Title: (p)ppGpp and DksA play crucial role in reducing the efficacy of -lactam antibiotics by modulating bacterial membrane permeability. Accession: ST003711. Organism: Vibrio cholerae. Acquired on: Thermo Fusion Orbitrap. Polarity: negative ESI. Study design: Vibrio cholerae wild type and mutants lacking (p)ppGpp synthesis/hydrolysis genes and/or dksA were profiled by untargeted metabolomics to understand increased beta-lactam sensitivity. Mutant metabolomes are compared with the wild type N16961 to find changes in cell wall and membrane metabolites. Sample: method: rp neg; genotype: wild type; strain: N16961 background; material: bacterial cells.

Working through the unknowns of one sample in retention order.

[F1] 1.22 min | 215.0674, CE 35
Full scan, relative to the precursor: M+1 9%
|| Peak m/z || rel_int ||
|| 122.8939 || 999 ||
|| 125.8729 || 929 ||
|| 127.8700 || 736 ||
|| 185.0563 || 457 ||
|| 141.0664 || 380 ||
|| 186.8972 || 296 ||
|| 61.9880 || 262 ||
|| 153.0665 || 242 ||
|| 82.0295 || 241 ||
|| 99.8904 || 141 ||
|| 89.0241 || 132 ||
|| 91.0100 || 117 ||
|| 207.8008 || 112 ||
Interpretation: Ion formula C8H11N2O5-; adduct and structure open. Some main peaks are unassigned, so the spectrum may be mixed.

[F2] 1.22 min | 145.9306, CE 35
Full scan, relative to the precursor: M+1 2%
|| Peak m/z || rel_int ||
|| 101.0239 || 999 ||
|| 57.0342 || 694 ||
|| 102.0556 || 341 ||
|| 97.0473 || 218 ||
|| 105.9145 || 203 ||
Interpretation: Reads as inorganic or metal-containing ion. This scan alone may not settle the call. Confidence 0.78.

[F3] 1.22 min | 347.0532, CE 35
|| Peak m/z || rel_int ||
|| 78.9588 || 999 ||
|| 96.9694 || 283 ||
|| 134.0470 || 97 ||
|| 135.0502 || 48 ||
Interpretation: Reads as inorganic or metal-containing ion. Confidence 0.80. The spectrum may be mixed.

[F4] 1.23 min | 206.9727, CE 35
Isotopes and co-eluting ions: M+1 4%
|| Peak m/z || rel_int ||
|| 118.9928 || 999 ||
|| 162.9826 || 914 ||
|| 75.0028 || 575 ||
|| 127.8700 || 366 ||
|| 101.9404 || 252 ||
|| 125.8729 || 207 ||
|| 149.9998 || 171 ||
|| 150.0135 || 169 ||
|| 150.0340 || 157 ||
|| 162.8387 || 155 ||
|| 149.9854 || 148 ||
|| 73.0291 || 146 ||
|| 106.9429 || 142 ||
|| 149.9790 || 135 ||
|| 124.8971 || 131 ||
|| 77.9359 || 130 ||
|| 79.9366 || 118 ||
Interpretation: Reads as inorganic or metal-containing ion. This scan alone may not settle the call. Confidence 0.78.

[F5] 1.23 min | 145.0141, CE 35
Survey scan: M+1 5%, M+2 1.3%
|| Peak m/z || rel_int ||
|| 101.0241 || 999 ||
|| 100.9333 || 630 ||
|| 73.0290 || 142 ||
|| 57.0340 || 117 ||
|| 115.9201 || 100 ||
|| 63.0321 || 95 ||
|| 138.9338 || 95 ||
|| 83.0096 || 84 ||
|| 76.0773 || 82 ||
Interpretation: Ion C5H5O5-, likely [M-H]- of C5H6O5; structure open. This scan alone may not settle the call. Confidence 0.80.
Possible structures for C5H6O5 [M-H]- (probability): Alpha-ketoglutaric acid, O=C(O)CCC(=O)C(=O)O: 25% | Acetonedicarboxylic acid, O=C(O)CC(=O)CC(=O)O: 10% | something else: 65%
Peak formulas, by exact mass: 57.0340: C3H5O- loss of C2O4 | 73.0290: C3H5O2- loss of C2O3 | 101.0241: C4H5O3- loss of CO2

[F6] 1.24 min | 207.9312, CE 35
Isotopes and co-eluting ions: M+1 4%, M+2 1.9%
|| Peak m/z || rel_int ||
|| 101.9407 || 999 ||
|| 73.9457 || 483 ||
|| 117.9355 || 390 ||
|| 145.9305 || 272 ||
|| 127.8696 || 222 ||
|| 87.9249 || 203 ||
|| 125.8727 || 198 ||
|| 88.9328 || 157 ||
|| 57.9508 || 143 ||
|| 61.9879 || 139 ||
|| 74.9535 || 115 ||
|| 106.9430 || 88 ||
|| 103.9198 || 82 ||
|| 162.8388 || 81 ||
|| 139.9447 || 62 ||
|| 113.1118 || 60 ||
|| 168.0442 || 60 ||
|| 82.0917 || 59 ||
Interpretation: Reads as inorganic or metal-containing ion. Confidence 0.80.

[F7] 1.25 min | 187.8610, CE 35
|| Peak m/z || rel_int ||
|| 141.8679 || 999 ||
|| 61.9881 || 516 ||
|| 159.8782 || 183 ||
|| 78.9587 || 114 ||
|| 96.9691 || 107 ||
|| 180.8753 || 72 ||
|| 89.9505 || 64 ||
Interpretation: Reads as inorganic or metal-containing ion. Confidence 0.80.

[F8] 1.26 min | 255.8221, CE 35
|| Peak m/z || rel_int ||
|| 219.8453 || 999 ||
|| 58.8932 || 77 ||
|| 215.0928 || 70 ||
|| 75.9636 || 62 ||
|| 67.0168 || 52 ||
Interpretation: Reads as inorganic or metal-containing ion. Confidence 0.65.

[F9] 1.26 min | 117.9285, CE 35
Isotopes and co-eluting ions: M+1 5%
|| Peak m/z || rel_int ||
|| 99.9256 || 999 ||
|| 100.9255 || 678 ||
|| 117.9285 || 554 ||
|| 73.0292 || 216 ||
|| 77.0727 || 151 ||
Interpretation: Reads as inorganic or metal-containing ion. Confidence 0.80.

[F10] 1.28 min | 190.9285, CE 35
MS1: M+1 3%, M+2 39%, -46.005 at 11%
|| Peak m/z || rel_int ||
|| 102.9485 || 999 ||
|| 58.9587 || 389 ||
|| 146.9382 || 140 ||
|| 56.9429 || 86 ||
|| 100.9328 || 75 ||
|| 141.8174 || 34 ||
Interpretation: Reads as inorganic or metal-containing ion. Confidence 0.80.

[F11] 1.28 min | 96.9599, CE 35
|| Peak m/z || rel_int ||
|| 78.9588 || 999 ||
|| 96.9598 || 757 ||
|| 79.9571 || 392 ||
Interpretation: Reads as inorganic or metal-containing ion. Confidence 0.65. The spectrum may be mixed.

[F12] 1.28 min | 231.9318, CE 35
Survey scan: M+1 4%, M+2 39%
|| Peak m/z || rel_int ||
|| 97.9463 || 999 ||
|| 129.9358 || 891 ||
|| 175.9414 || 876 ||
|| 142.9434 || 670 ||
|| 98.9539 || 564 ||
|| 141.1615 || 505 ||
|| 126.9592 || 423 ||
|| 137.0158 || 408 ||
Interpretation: Reads as inorganic or metal-containing ion. Confidence 0.80.

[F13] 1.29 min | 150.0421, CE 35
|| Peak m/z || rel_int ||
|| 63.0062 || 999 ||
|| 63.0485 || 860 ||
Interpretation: Ion formula probably C5H4N5O-. This scan alone may not settle the call.

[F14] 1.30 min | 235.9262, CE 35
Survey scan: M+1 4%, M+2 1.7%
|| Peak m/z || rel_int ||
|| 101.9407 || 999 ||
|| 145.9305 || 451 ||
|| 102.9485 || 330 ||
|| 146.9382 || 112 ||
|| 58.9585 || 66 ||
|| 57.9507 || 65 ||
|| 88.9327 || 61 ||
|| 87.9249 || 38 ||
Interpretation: Reads as inorganic or metal-containing ion. Confidence 0.80.

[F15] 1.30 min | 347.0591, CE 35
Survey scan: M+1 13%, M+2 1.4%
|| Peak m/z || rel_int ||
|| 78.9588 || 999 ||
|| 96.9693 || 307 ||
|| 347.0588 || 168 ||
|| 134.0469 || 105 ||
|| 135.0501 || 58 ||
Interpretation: Likely adenosine 5'-monophosphate, Nc1ncnc2c1ncn2C1OC(COP(=O)(O)O)C(O)C1O (C10H14N5O7P, [M-H]-). Class: Purine nucleotides. The selected precursor is its M+1 isotope peak. Confidence 0.80.

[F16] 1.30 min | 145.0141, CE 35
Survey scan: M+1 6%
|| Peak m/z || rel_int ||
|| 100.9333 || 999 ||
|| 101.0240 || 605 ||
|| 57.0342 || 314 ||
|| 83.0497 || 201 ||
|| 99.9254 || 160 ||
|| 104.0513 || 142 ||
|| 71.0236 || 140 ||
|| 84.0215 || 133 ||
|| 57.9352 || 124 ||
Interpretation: Ion C5H5O5-, likely [M-H]- of C5H6O5; structure open. Some main peaks are unassigned, so the spectrum may be mixed.

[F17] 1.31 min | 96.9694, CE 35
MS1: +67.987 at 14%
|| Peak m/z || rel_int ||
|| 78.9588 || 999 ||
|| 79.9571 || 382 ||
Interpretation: Reads as inorganic or metal-containing ion. Confidence 0.65.

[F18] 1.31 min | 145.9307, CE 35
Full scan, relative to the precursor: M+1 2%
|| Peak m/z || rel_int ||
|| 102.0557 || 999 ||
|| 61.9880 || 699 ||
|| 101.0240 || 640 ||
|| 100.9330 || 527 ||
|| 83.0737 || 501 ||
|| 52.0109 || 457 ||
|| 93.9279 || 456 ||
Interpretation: Reads as inorganic or metal-containing ion. This scan alone may not settle the call. Confidence 0.78.

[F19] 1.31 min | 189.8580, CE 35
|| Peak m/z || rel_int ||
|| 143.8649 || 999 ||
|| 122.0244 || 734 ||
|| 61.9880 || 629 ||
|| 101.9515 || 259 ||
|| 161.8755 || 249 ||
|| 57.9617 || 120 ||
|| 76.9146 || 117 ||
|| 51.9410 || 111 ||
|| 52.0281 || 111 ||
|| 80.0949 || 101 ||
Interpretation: Reads as inorganic or metal-containing ion. This scan alone may not settle the call. Confidence 0.78. The spectrum may be mixed.

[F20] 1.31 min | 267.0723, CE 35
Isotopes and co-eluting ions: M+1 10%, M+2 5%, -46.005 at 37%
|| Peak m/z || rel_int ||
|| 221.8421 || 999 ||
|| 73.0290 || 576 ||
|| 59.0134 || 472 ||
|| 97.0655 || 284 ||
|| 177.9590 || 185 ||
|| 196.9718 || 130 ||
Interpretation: Ion formula C9H15O9-; adduct and structure open. This scan alone may not settle the call. Confidence 0.98.
Peak formulas, by exact mass: 59.0134: C2H3O2- | 73.0290: C3H5O2- | 97.0655: C6H9O-

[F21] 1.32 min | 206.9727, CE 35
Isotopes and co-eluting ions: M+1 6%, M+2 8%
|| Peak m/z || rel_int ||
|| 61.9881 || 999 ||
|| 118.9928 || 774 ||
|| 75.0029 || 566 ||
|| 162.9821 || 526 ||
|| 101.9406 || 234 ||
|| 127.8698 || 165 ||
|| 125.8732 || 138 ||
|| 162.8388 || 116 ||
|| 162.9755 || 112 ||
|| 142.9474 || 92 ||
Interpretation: Reads as inorganic or metal-containing ion. This scan alone may not settle the call. Confidence 0.78.

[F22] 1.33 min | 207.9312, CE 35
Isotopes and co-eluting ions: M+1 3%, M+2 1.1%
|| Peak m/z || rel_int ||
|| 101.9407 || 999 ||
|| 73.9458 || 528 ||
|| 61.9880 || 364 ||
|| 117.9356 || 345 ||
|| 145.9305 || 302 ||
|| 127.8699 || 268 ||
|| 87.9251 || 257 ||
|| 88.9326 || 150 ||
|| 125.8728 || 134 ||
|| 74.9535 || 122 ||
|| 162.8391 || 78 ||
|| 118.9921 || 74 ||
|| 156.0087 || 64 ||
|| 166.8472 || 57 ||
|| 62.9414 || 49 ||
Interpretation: Reads as inorganic or metal-containing ion. Confidence 0.80.
